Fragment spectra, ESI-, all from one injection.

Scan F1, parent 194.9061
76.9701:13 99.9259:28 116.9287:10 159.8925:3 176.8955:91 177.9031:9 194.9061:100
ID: Reads as inorganic or metal-containing ion. RT = 1039 s Collision energy 77.

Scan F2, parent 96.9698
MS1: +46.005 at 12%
45.9554:8 52.9169:9 78.9592:100[CClO2-] 96.9700:33[CH2ClO3- precursor]
ID: Best ion formula, uncertain: CH2ClO3-. RT = 1039 s Collision energy 77.
Chance of each structure for CH3ClO3 [M-H]-: chloromethanetriol, OC(O)(O)Cl, p=0.37 | other, p=0.63

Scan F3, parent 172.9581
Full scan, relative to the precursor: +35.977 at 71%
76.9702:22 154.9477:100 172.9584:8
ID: Reads as inorganic or metal-containing ion. RT = 1040 s Collision energy 77.

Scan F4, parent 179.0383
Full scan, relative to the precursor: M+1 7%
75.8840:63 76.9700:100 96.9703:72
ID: Best ion formula, uncertain: C6H11O4S-. RT = 1040 s Collision energy 77.

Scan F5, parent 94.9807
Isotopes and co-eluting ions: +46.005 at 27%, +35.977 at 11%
59.0313:6 76.9702:100[CHO2S-] 94.9808:39[CH3O3S- precursor]
ID: Likely formula CH4O3S ([M-H]-, ion CH3O3S-). A better scan would help confirm this. RT = 1040 s Collision energy 77.
Chance of each structure for CH4O3S [M-H]-: Methanesulfonic acid, CS(=O)(=O)O, p=0.29 | C=S(=O)(O)O, p=0.05 | hydroxymethanesulfinic acid, O=S(O)CO, p=0.03 | other, p=0.63

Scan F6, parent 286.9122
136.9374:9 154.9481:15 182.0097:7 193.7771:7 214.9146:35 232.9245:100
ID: Reads as inorganic or metal-containing ion. A better scan would help confirm this. RT = 1040 s Collision energy 77.

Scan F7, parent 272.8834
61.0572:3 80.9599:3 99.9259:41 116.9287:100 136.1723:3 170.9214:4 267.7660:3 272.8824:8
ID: Reads as inorganic or metal-containing ion. RT = 1041 s Collision energy 77.

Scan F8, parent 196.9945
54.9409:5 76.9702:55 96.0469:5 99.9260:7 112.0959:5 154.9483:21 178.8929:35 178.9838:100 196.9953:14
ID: Reads as inorganic or metal-containing ion. RT = 1041 s Collision energy 77.

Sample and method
Species: Escherichia coli
Instrument: Thermo Orbitrap Exploris 240
Dose: 4x MIC
Material: bacterial cell pellet
Strain: clinical isolate
Time: 0 h
Data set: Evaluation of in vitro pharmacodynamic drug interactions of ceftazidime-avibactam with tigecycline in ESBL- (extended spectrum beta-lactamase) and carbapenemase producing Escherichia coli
